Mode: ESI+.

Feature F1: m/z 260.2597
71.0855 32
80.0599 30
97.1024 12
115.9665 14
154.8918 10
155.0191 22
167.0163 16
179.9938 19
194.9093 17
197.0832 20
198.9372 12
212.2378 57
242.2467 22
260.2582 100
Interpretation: The ion is C15H34NO2+. It comes off at 14.1 min.

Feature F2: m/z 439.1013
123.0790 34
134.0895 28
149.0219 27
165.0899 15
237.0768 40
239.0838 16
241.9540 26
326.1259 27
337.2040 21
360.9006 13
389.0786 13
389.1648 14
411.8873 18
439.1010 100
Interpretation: Tentative composition C21H20NaO9+. It comes off at 13.8 min.

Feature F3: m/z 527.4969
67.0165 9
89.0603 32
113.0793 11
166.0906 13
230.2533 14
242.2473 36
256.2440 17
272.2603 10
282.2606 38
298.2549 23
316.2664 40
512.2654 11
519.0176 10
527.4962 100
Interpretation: Unassigned. It comes off at 14.0 min.

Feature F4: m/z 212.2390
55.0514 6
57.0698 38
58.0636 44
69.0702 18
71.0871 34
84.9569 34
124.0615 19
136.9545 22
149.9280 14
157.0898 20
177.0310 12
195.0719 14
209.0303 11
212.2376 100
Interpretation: The ion is C14H30N+. This scan alone may not settle the call. Some main peaks are unassigned, so the spectrum may be mixed. It comes off at 14.0 min.

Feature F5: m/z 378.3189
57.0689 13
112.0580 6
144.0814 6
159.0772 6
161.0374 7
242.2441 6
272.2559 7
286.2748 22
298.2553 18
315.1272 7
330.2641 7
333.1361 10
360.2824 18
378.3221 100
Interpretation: No confident match or formula. It comes off at 14.0 min.

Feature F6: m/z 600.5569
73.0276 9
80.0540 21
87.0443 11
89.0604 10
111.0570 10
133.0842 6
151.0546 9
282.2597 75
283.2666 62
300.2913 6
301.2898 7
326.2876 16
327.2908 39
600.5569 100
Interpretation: Unknown. It comes off at 13.8 min.

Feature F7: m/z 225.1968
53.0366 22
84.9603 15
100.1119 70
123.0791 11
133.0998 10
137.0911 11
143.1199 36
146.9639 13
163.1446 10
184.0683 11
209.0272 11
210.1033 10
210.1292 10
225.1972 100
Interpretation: Tentatively Dicyclohexylurea, O=C(NC1CCCCC1)NC1CCCCC1 (C13H24N2O, [M+H]+). It comes off at 13.5 min.

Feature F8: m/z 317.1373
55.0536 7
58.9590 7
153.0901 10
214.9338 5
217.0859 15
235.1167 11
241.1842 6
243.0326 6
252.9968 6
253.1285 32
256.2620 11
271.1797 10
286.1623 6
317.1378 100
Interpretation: Not annotated. It comes off at 13.6 min.

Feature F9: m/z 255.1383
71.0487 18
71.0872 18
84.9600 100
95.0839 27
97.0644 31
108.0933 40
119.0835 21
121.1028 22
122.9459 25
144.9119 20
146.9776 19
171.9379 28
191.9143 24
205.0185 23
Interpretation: No annotation. It comes off at 13.5 min.

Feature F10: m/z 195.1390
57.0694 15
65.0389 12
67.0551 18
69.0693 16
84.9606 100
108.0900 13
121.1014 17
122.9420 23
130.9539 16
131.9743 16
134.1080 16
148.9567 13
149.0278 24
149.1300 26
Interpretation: Tentative composition C12H19O2+. Some main peaks are unassigned, so the spectrum may be mixed. It comes off at 13.6 min.

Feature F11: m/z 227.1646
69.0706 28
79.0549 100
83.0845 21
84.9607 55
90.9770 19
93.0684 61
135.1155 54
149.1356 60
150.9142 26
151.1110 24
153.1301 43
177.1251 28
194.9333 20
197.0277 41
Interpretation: Tentatively Methyl dihydrojasmonate, CCCCCC1C(=O)CCC1CC(=O)OC or a related isomer (C13H22O3, [M+H]+). Some main peaks are unassigned, so the spectrum may be mixed. It comes off at 14.1 min.

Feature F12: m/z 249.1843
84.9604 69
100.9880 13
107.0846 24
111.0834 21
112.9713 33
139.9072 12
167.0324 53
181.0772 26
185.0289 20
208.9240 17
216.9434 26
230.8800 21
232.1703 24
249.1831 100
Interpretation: The ion is C14H26NaO2+. Another ion of the same compound would help confirm this. Some main peaks are unassigned, so the spectrum may be mixed. It comes off at 14.0 min.

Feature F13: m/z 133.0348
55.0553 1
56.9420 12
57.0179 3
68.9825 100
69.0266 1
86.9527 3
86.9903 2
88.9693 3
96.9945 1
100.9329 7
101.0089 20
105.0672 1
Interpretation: Probably not a sample metabolite as such: magnesium adduct ion, MgC3H9O4+. It comes off at 14.0 min.

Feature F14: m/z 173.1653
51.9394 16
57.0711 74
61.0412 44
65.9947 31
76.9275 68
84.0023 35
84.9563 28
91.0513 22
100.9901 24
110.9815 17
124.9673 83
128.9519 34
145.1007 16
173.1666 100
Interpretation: Unknown. It comes off at 13.5 min.

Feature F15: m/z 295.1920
57.0688 41
83.0835 34
85.0280 77 C4H5O2+
107.0856 16 C8H11+
109.0656 14 C7H9O+
119.0830 16
133.0986 16
139.1105 50
175.1122 21 C12H15O+
193.1230 39 C12H17O2+
197.1170 14 C11H17O3+
221.1170 100 C13H17O3+
262.9430 23
277.1821 19
Interpretation: Likely formula C17H26O4 ([M+H]+, ion C17H27O4+). It comes off at 14.0 min.

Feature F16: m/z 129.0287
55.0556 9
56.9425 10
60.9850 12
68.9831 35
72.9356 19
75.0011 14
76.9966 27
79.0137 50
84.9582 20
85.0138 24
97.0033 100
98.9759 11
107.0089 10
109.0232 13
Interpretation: Reads as inorganic or metal-containing ion. This scan alone may not settle the call. It comes off at 13.5 min.

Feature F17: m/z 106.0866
70.0653 97 C4H8N+
70.1032 1
70.8929 2
88.0765 100 C4H10NO+
88.1110 2
106.0871 52 C4H12NO2+ (precursor)
Interpretation: Likely Diethanolamine, OCCNCCO (C4H11NO2, [M+H]+). Class: Organonitrogen compounds. It comes off at 13.7 min.
Structure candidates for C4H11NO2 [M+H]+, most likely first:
  Diethanolamine, OCCNCCO 0.87
  none of these 0.13

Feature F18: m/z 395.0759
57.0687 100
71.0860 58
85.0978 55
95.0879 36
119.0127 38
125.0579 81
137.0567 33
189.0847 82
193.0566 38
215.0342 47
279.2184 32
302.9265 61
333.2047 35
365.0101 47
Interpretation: Not annotated. It comes off at 14.1 min.

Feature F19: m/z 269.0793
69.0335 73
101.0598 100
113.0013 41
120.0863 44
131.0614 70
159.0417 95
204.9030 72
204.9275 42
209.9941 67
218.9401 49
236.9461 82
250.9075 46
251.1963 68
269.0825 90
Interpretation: No annotation. It comes off at 13.4 min.

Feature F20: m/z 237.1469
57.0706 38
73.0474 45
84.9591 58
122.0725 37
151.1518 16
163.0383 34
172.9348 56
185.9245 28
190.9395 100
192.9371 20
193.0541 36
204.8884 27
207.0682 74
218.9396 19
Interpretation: Not annotated. It comes off at 13.6 min.

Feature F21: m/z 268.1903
85.0674 4
119.0865 46 C9H11+
131.0662 4
224.1138 11
231.9298 5
234.0965 4
235.9523 6
236.9230 4
236.9442 12
236.9780 5
237.0796 6
251.1643 17 C15H23O3+
252.0937 10
268.1920 100 C15H26NO3+ (precursor)
Interpretation: Tentative composition C15H26NO3+. This scan alone may not settle the call. It comes off at 13.6 min.

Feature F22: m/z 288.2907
57.0685 6
58.0632 5
70.0647 5 C4H8N+
88.0752 21 C4H10NO+
90.9767 6
106.0870 53 C4H12NO2+
157.0489 5
167.9967 4
190.0085 5
204.1345 5
226.2546 17
240.1017 4
247.0384 6
288.2907 100 C17H38NO2+ (precursor)
Interpretation: Likely formula C17H37NO2 ([M+H]+, ion C17H38NO2+). It comes off at 13.9 min.
Structure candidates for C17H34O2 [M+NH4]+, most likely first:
  FA 17:0, CCCCCCCCCCCCCCCCC(=O)O 0.11
  Methyl hexadecanoate, CCCCCCCCCCCCCCCC(=O)OC 0.10
  none of these 0.79

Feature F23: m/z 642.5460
275.2794 2
282.2607 2
325.2975 2
343.2862 4 C20H39O4+
386.7653 1
532.6472 2
580.5282 2
581.5295 1 C40H69O2+
606.4857 1
606.5213 2
624.5376 14 C41H70NO3+
625.5311 3
640.8838 1
642.5473 100 C41H72NO4+ (precursor)
Interpretation: Tentative composition C41H72NO4+. This scan alone may not settle the call. It comes off at 13.7 min.

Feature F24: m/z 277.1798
57.0338 3
57.0692 14 C4H9+
59.0492 3
119.0824 2
122.9807 2
147.0745 2
159.1158 5
173.1328 6 C13H17+
179.1074 4
183.1160 4
235.1698 100 C15H23O2+
245.1509 3
259.1156 2
277.1801 76 C17H25O3+ (precursor)
Interpretation: Likely formula C17H24O3 ([M+H]+, ion C17H25O3+). It comes off at 13.9 min.
Structure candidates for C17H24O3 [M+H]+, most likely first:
  (2,6-ditert-butyl-4-formylphenyl) acetate, CC(=O)Oc1c(C(C)(C)C)cc(C=O)cc1C(C)(C)C 0.08
  (3,6-ditert-butyl-2-formylphenyl) acetate, CC(=O)Oc1c(C(C)(C)C)ccc(C(C)(C)C)c1C=O 0.04
  C=C1C(C2C(CCC(C)=O)C2(C)C)=CCC1OC(C)=O 0.04
  none of these 0.84

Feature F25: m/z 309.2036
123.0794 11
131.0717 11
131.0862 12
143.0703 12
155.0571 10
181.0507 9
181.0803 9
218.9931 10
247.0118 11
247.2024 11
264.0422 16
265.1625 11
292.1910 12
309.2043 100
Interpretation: No confident match or formula. It comes off at 13.6 min.

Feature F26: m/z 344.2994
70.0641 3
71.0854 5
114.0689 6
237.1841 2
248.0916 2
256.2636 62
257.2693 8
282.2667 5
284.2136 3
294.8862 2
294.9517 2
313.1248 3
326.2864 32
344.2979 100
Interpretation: Tentative formulas, best first: C20H42NOS+ (score 0.32, explains 36%). It comes off at 13.8 min.

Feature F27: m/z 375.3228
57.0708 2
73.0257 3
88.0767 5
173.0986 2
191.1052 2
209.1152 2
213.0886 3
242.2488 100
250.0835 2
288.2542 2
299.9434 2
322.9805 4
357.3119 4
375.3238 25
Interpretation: Tentative formulas, best first: C20H43N2O4+ (score 0.82, explains 39%). The first would be C20H42N2O4 as [M+H]+. Assuming C20H43N2O4+: peaks explained: 242.2488 C15H32NO+, 88.0767 C4H10NO+. It comes off at 13.6 min.

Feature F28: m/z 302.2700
57.0702 1
74.0610 4 C3H8NO+
88.0757 22 C4H10NO+
134.0793 1
196.9932 1
205.8790 1
239.2025 2
240.1977 3
240.2724 1
242.2484 88 C15H32NO+
267.1984 2
268.1997 1
302.2701 100 C17H36NO3+ (precursor)
Interpretation: Tentatively 3-[dodecyl(2-hydroxyethyl)amino]propanoic acid, CCCCCCCCCCCCN(CCO)CCC(=O)O or a related isomer (C17H35NO3, [M+H]+). It comes off at 14.0 min.
Structure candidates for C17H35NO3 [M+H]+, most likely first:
  3-[dodecyl(2-hydroxyethyl)amino]propanoic acid, CCCCCCCCCCCCN(CCO)CCC(=O)O 0.67
  none of these 0.33

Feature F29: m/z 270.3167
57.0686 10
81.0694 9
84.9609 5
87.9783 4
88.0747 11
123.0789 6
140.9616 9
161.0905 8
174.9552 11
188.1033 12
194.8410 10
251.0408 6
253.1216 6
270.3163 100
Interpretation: Tentative composition C18H40N+. It comes off at 14.1 min.

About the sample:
Organism or sample type: Mus musculus
Acquired on: 6545 Q-TOF LC/MS
Sample: treatment: ARDS, sham treatment; material: bronchoalveolar lavage fluid; latitude and longitude as deposited: 40.00 N, 83.02 W; health: ARDS; extract: chloroform-methanol-water (1:3:1)
Project: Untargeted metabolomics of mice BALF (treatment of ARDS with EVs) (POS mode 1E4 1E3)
